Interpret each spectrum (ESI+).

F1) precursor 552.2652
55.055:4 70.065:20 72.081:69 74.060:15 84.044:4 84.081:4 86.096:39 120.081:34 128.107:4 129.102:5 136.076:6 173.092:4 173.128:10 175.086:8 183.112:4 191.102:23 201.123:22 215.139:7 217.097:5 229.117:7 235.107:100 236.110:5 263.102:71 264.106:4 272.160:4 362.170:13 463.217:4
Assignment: Fragments with one fitting formula: 120.081 C8H10N+, 86.096 C5H12N+, 74.060 C3H8NO+, 72.081 C4H10N+, 70.065 C4H8N+. Possible markers: 120.081 (phenylalanine immonium), 86.096 (leucine or isoleucine immonium), 70.065 (proline immonium). Formula: undetermined. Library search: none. Eluted at 1.9 min.

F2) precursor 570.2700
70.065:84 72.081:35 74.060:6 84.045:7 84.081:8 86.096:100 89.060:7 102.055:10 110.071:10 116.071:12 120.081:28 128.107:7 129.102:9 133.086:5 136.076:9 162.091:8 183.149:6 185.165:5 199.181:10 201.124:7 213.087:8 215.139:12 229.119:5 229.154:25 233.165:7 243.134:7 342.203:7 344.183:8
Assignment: Fragments with one fitting formula: 136.076 C8H10NO+, 128.107 C7H14NO+, 120.081 C8H10N+, 116.071 C5H10NO2+, 102.055 C4H8NO2+, 89.060 C4H9O2+, 86.096 C5H12N+, 84.081 C5H10N+, 84.045 C4H6NO+, 74.060 C3H8NO+, 72.081 C4H10N+, 70.065 C4H8N+. Possible markers: 120.081 (phenylalanine immonium), 86.096 (leucine or isoleucine immonium), 70.065 (proline immonium). Formula: undetermined. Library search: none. Eluted at 2.3 min.

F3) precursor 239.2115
71.086:1[C5H11+] 73.029:1 81.045:4[C4H5N2+] 89.060:7 95.060:5[C5H7N2+] 99.055:1[C4H7N2O+] 133.086:2 151.123:14[C9H15N2+ (C5H12O lost)] 152.127:1 169.134:11[C9H17N2O+ (C5H10 lost)] 170.137:1 195.123:1 239.212:100[C14H27N2O+ (precursor)]
Assignment: C14H27N2O+; most likely C14H26N2O as [M+H]+. No structure assigned. Confidence 0.84. Eluted at 2.4 min.
Ranked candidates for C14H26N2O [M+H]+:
3,3-dimethyl-1-(1-pentan-3-ylpyrazol-3-yl)butan-2-ol, CCC(CC)n1ccc(CC(O)C(C)(C)C)n1 0.09
3-methyl-1-(1-pentan-3-ylpyrazol-3-yl)pentan-2-ol, CCC(C)C(O)Cc1ccn(C(CC)CC)n1 0.07
1-(1-pentan-3-ylpyrazol-3-yl)hexan-2-ol, CCCCC(O)Cc1ccn(C(CC)CC)n1 0.05
4-methyl-5-(1-pentan-3-ylpyrazol-3-yl)pentan-2-ol, CCC(CC)n1ccc(CC(C)CC(C)O)n1 0.04
3-[(1-pentan-3-ylpyrazol-3-yl)methyl]pentan-2-ol, CCC(Cc1ccn(C(CC)CC)n1)C(C)O 0.04
something else 0.71

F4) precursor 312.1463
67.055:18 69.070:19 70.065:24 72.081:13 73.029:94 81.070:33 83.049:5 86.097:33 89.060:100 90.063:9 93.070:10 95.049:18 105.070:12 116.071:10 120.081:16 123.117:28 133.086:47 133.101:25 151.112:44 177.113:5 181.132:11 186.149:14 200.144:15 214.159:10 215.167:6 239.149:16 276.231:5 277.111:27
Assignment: Neutral losses: H2O + NH3 to 277.111. Fragments with one fitting formula: 151.112 C10H15O+, 133.101 C10H13+, 133.086 C6H13O3+, 123.117 C9H15+, 120.081 C8H10N+, 116.071 C5H10NO2+, 105.070 C8H9+, 95.049 C6H7O+, 93.070 C7H9+, 89.060 C4H9O2+, 86.097 C5H12N+, 83.049 C5H7O+, 81.070 C6H9+, 73.029 C3H5O2+, 72.081 C4H10N+, 70.065 C4H8N+, 69.070 C5H9+, 67.055 C5H7+. Possible markers: 133.086 (polyethylene glycol unit), 120.081 (phenylalanine immonium), 89.060 (polyethylene glycol unit). Candidate ion formulas, none certain: C12H26NO6S+ 0.28. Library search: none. Eluted at 2.3 min.

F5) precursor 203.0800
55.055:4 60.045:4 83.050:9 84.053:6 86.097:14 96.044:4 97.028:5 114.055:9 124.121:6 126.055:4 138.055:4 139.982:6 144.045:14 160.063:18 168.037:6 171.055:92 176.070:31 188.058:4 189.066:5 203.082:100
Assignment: Neutral losses: HCN to 176.070. Fragments with one fitting formula: 114.055 C5H8NO2+, 97.028 C5H5O2+, 83.050 C5H7O+. Formula: undetermined. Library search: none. Eluted at 2.3 min.

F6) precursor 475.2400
70.065:8[C4H8N+] 72.081:23[C4H10N+] 74.060:10[C3H8NO+] 84.044:6[C4H6NO+] 86.096:100[C5H12N+] 102.055:6[C4H8NO2+] 130.050:5[C5H8NO3+] 148.060:19[C5H10NO4+] 183.113:6[C9H15N2O2+] 187.108:22[C8H15N2O3+] 199.180:23[C11H23N2O+] 201.123:11[C9H17N2O3+] 215.103:14[C9H15N2O4+] 215.138:4 227.175:11[C12H23N2O2+] 229.118:11[C10H17N2O4+] 231.097:10[C9H15N2O5+] 249.108:24[C9H17N2O6+] 261.144:14[C11H21N2O5+]
Assignment: C20H35N4O9+; most likely C20H34N4O9 as [M+H]+. No structure assigned. Confidence 0.88. Eluted at 1.6 min.

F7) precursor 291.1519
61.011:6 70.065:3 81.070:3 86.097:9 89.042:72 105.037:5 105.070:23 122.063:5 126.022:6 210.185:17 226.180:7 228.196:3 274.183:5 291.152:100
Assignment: Fragments with one fitting formula: 105.070 C8H9+, 86.097 C5H12N+. Candidate ion formulas, none certain: C16H23N2OS+ 0.17. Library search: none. Eluted at 2.3 min.

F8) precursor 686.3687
70.065:95[C4H8N+] 72.081:43[C4H10N+] 84.044:8[C4H6NO+] 84.081:10[C5H10N+] 86.096:100[C5H12N+] 116.071:8[C5H10NO2+] 120.081:11[C8H10N+] 129.102:13[C6H13N2O+] 130.086:7[C6H12NO2+] 136.076:11[C8H10NO+] 157.133:16[C8H17N2O+] 169.133:13[C9H17N2O+] 171.149:12[C9H19N2O+] 173.128:12[C8H17N2O2+] 185.129:12[C9H17N2O2+] 185.164:15[C10H21N2O+] 187.108:33[C8H15N2O3+] 187.144:12[C9H19N2O2+] 197.128:7[C10H17N2O2+] 199.144:9[C10H19N2O2+] 201.123:15[C9H17N2O3+] 213.088:8[C9H13N2O4+] 213.159:14[C11H21N2O2+] 215.138:11[C10H19N2O3+] 254.149:9[C12H20N3O3+] 272.158:8 302.134:8 316.151:7
Assignment: Ion formula probably C42H48N5O4+. Confidence 0.58. Eluted at 2.0 min.

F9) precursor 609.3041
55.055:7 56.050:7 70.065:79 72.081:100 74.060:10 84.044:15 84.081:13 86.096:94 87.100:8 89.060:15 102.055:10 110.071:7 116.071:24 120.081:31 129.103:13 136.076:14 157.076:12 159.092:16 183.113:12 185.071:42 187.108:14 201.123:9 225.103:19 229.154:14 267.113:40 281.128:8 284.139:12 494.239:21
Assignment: Fragments with one fitting formula: 159.092 C10H11N2+, 157.076 C10H9N2+, 136.076 C8H10NO+, 129.103 C6H13N2O+, 120.081 C8H10N+, 116.071 C5H10NO2+, 102.055 C4H8NO2+, 89.060 C4H9O2+, 86.096 C5H12N+, 84.081 C5H10N+, 84.044 C4H6NO+, 74.060 C3H8NO+, 72.081 C4H10N+, 70.065 C4H8N+, 56.050 C3H6N+, 55.055 C4H7+. Possible markers: 159.092 (tryptophan immonium), 120.081 (phenylalanine immonium), 86.096 (leucine or isoleucine immonium). Formula: undetermined. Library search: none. Eluted at 2.4 min.

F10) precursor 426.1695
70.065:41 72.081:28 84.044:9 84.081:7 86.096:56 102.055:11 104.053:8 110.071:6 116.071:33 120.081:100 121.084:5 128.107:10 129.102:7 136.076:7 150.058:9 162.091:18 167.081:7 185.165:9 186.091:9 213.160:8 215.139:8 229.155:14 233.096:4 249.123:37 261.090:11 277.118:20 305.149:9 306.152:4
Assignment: Fragments with one fitting formula: 136.076 C8H10NO+, 128.107 C7H14NO+, 120.081 C8H10N+, 116.071 C5H10NO2+, 110.071 C5H8N3+, 102.055 C4H8NO2+, 86.096 C5H12N+, 84.081 C5H10N+, 84.044 C4H6NO+, 72.081 C4H10N+, 70.065 C4H8N+. Possible markers: 120.081 (phenylalanine immonium), 86.096 (leucine or isoleucine immonium), 70.065 (proline immonium). Candidate ion formulas, none certain: C19H28N3O6S+ 0.16. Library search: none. Eluted at 2.0 min.

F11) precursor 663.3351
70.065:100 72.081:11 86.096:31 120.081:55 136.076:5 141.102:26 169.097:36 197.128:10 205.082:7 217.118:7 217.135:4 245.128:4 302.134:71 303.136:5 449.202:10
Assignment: Fragments with one fitting formula: 120.081 C8H10N+, 86.096 C5H12N+, 72.081 C4H10N+, 70.065 C4H8N+. Possible markers: 120.081 (phenylalanine immonium), 86.096 (leucine or isoleucine immonium), 70.065 (proline immonium). Formula: undetermined. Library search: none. Eluted at 2.1 min.

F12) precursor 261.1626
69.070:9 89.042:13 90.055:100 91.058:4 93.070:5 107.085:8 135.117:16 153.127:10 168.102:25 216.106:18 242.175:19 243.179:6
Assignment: Neutral losses: C2H7N to 216.106. Fragments with one fitting formula: 135.117 C10H15+, 107.085 C8H11+, 90.055 C3H8NO2+, 69.070 C5H9+. Candidate ion formulas, none certain: C12H25N2O2S+ 0.49. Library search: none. Eluted at 2.5 min.

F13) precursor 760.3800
70.065:47[C4H8N+] 72.081:100[C4H10N+] 74.060:10[C3H8NO+] 84.044:23[C4H6NO+] 84.081:11[C5H10N+] 86.096:79[C5H12N+] 101.071:28[C4H9N2O+] 102.055:16[C4H8NO2+] 110.071:11[C5H8N3+] 129.102:19[C6H13N2O+] 130.050:10[C5H8NO3+] 147.076:18[C5H11N2O3+] 159.113:16[C7H15N2O2+] 181.061:6[C8H9N2O3+] 185.165:14[C10H21N2O+] 187.071:14[C7H11N2O4+] 187.108:28[C8H15N2O3+] 197.128:11[C10H17N2O2+] 199.071:17[C8H11N2O4+] 201.123:6[C9H17N2O3+] 213.086:6[C9H13N2O4+] 213.159:10[C11H21N2O2+] 215.140:10[C10H19N2O3+] 217.082:11[C8H13N2O5+] 228.133:13[C8H16N6O2+•] 252.135:10[C12H18N3O3+] 298.139:14[C13H20N3O5+] 315.167:6
Assignment: Ion formula probably C31H54N9O13+. The call may need more than this one scan. Confidence 0.57. Eluted at 1.7 min.

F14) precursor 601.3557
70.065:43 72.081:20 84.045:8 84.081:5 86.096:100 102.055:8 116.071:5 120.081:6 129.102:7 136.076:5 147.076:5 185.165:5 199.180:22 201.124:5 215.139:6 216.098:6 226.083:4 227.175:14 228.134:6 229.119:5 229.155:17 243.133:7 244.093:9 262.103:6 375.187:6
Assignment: Fragments with one fitting formula: 120.081 C8H10N+, 116.071 C5H10NO2+, 102.055 C4H8NO2+, 86.096 C5H12N+, 84.045 C4H6NO+, 72.081 C4H10N+, 70.065 C4H8N+. Possible markers: 86.096 (leucine or isoleucine immonium), 70.065 (proline immonium). Formula: undetermined. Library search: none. Eluted at 2.0 min.

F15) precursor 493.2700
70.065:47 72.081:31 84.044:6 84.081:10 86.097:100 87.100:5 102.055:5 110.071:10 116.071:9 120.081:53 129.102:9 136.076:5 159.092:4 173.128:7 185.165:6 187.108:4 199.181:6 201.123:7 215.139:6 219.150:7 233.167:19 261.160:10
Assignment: Fragments with one fitting formula: 129.102 C6H13N2O+, 120.081 C8H10N+, 116.071 C5H10NO2+, 110.071 C5H8N3+, 86.097 C5H12N+, 84.081 C5H10N+, 84.044 C4H6NO+, 72.081 C4H10N+, 70.065 C4H8N+. Possible markers: 120.081 (phenylalanine immonium), 86.097 (leucine or isoleucine immonium), 70.065 (proline immonium). Formula: undetermined. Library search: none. Eluted at 2.2 min.

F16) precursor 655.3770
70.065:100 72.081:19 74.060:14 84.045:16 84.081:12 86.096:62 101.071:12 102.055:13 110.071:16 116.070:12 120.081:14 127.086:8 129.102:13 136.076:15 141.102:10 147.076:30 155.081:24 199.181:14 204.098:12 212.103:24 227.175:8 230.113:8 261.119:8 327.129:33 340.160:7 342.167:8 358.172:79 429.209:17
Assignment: Fragments with one fitting formula: 147.076 C5H11N2O3+, 136.076 C8H10NO+, 120.081 C8H10N+, 116.070 C5H10NO2+, 110.071 C5H8N3+, 102.055 C4H8NO2+, 101.071 C4H9N2O+, 86.096 C5H12N+, 84.081 C5H10N+, 84.045 C4H6NO+, 74.060 C3H8NO+, 72.081 C4H10N+, 70.065 C4H8N+. Possible markers: 110.071 (histidine immonium), 86.096 (leucine or isoleucine immonium), 84.045 (glutamate or glutamine fragment). Formula: undetermined. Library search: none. Eluted at 1.7 min.

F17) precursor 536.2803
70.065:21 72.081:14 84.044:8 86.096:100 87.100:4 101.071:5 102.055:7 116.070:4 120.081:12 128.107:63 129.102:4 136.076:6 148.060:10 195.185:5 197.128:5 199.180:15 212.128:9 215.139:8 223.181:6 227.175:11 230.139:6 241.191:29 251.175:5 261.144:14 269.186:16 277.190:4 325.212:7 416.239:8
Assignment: Fragments with one fitting formula: 136.076 C8H10NO+, 120.081 C8H10N+, 102.055 C4H8NO2+, 101.071 C4H9N2O+, 86.096 C5H12N+, 84.044 C4H6NO+, 72.081 C4H10N+, 70.065 C4H8N+. Possible markers: 86.096 (leucine or isoleucine immonium), 70.065 (proline immonium). Candidate ion formulas, none certain: C23H42N3O11+ 0.10. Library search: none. Eluted at 2.1 min.

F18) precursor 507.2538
56.050:3[C3H6N+] 70.065:14[C4H8N+] 72.081:12[C4H10N+] 74.060:2[C3H8NO+] 84.044:5[C4H6NO+] 84.081:5[C5H10N+] 86.096:25[C5H12N+] 101.071:3[C4H9N2O+] 102.055:3[C4H8NO2+] 104.053:3 110.071:4[C5H8N3+] 116.070:5[C5H10NO2+] 120.081:11[C8H10N+] 129.103:5[C6H13N2O+] 130.050:3[C5H8NO3+] 133.061:3[C4H9N2O3+] 136.076:5[C8H10NO+] 147.076:5[C5H11N2O3+] 173.129:3[C8H17N2O2+] 201.123:3[C9H17N2O3+] 215.139:3[C10H19N2O3+] 233.164:5[C14H21N2O+] 293.158:4 337.147:2 339.164:22 364.196:13[C15H27N5NaO4+] 410.201:32 507.254:100[C21H36N6NaO7+ (precursor)]
Assignment: C21H36N6NaO7+; most likely C21H36N6O7 as [M+Na]+. No structure assigned. This ion alone may not settle the call. Confidence 0.84. Eluted at 1.4 min.

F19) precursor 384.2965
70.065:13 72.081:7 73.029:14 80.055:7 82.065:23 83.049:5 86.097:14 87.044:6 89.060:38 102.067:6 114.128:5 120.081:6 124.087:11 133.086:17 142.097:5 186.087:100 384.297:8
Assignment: Fragments with one fitting formula: 142.097 C6H12N3O+, 120.081 C8H10N+, 114.128 C7H16N+, 89.060 C4H9O2+, 87.044 C4H7O2+, 86.097 C5H12N+, 82.065 C5H8N+, 73.029 C3H5O2+, 72.081 C4H10N+, 70.065 C4H8N+. Possible markers: 89.060 (polyethylene glycol unit). Formula: undetermined. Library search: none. Eluted at 2.3 min.

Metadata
Source given for the study: environmental samples
Acquired on: Q Exactive
Preparation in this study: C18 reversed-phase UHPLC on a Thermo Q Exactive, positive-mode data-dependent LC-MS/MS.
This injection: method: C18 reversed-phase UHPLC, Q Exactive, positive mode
Data set: EMP 500 Metabolomics
